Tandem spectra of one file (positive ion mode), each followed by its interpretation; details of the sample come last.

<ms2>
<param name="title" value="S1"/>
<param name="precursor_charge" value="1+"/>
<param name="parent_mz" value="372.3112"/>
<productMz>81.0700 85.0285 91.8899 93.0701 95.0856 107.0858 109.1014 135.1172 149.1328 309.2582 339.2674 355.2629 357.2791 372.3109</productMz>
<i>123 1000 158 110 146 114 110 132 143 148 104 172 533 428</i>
<assignment>"C6H9+" "C4H5O2+" "" "C7H9+" "C7H11+" "C8H11+" "C8H13+" "C10H15+" "C11H17+" "" "" "" "" "precursor"</assignment>
</ms2>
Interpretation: Ion formula probably C21H42NO4+. RT 291 s.

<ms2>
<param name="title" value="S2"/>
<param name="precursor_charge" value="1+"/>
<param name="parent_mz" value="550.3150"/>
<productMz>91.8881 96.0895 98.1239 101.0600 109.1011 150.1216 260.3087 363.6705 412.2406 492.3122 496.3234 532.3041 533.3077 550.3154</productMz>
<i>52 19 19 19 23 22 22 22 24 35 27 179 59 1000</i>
<assignment>"" "" "" "C5H9O2+" "C8H13+" "" "" "" "C29H32O2+•" "C31H42NO4+ (H3NaO2 lost)" "" "C31H43NNaO5+ (H2O lost)" "" "precursor"</assignment>
</ms2>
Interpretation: Ion C31H45NNaO6+, likely [M+Na]+ of C31H45NO6; structure open. This scan alone may not settle the call. RT 299 s.

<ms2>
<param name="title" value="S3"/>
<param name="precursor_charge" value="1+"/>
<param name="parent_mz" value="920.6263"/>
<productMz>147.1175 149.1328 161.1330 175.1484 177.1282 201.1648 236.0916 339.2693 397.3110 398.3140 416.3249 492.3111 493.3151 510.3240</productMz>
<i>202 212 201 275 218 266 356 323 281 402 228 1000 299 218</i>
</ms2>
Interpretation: Low-mass fragments fit 161.1330 C12H17+, 149.1328 C11H17+, 147.1175 C11H15+. No confident formula. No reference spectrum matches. RT 300 s.

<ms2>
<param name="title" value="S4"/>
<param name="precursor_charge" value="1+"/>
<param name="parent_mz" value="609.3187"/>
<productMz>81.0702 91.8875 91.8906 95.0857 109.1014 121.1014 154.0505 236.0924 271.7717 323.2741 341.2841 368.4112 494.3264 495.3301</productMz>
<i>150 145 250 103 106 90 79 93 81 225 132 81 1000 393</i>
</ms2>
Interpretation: Low-mass fragments fit 154.0505 C7H8NO3+, 121.1014 C9H13+, 109.1014 C8H13+, 95.0857 C7H11+, 81.0702 C6H9+. No confident formula. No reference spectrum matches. RT 305 s.

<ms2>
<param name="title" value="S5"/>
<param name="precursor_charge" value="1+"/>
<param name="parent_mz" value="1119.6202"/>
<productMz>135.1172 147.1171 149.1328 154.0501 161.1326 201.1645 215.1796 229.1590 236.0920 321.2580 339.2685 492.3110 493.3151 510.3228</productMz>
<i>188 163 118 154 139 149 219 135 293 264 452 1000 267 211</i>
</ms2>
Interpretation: Low-mass fragments fit 161.1326 C12H17+, 154.0501 C7H8NO3+, 149.1328 C11H17+, 147.1171 C11H15+, 135.1172 C10H15+. No confident formula. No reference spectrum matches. RT 305 s.

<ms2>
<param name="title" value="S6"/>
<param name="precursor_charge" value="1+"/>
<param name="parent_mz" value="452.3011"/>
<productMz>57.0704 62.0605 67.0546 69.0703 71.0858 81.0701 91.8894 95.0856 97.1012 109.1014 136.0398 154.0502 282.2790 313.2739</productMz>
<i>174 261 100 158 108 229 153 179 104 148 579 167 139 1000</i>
<assignment>"C4H9+" "C2H8NO+" "C5H7+" "C5H9+" "C5H11+" "C6H9+" "" "C7H11+" "C7H13+" "C8H13+" "C7H6NO2+" "C7H8NO3+" "C18H36NO+ (C7H6O5 lost)" "C19H37O3+ (C6H5NO3 lost)"</assignment>
</ms2>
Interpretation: Ion formula probably C25H42NO6+. This scan alone may not settle the call. RT 312 s.

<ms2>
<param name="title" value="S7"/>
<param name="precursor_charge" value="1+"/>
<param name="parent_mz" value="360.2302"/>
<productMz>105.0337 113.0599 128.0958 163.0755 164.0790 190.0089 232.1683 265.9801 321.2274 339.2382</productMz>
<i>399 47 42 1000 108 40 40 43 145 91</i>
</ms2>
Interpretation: Tentative formulas, best first: C18H35NO4P+, score 0.17. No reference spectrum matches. RT 334 s.

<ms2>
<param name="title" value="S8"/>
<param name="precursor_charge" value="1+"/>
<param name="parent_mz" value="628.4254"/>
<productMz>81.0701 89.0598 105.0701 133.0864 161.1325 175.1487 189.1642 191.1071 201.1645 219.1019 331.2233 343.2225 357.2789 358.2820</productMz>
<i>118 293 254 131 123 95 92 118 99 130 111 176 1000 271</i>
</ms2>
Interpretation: Low-mass fragments fit 161.1325 C12H17+, 133.0864 C6H13O3+, 105.0701 C8H9+, 89.0598 C4H9O2+, 81.0701 C6H9+. Often a marker: 89.0598 (polyethylene glycol unit); isomers are possible. No confident formula. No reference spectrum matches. RT 339 s.

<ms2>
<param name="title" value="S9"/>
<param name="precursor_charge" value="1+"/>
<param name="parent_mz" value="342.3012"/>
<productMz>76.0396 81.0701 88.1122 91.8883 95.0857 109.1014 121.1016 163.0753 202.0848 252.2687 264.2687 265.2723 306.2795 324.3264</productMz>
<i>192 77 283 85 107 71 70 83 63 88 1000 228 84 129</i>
<assignment>"C2H6NO2+" "C6H9+" "C5H14N+" "" "C7H11+" "C8H13+" "C9H13+" "" "" "C17H34N+ (C3H6O3 lost)" "C18H34N+ (C2H6O3 lost)" "" "C20H36NO+ (2 H2O lost)" ""</assignment>
</ms2>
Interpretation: Probably Cer 20:1;O2, C20H39NO3, as [M+H]+. RT 349 s.

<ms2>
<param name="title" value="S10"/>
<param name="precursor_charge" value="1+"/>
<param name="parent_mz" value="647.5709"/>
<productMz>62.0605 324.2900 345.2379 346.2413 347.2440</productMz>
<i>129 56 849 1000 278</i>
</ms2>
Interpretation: Ion formula probably C40H75N2O4+. RT 358 s.

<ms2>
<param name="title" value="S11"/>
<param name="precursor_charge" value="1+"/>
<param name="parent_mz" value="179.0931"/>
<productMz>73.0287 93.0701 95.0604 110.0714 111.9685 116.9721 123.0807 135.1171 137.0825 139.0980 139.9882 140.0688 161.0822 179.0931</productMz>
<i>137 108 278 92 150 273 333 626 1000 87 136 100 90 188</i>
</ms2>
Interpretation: Ion formula probably C8H11N4O+. RT 405 s.

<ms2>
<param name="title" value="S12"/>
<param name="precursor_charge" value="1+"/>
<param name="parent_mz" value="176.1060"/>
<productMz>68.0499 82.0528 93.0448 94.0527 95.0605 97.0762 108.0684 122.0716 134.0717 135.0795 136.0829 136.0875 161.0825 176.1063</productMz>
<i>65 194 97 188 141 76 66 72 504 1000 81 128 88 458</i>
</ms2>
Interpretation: Low-mass fragments fit 161.0825 C8H9N4+, 136.0875 C7H10N3+, 134.0717 C7H8N3+, 122.0716 C6H8N3+, 68.0499 C4H6N+. No confident formula. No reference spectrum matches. RT 456 s.

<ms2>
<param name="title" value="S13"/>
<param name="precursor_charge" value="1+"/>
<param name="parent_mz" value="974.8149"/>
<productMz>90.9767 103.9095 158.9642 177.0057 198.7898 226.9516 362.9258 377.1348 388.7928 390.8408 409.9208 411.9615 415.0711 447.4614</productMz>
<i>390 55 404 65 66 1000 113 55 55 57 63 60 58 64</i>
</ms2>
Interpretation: Probably not a sample metabolite as such: salt cluster ion, C14H10O24F6Na13+. RT 495 s.

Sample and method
Organism or sample type: Homo sapiens
Instrument: Q Exactive
Preparation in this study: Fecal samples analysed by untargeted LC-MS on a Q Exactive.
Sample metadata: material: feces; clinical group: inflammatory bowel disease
Project: IBD Stool Samples Metabolomics
Accession: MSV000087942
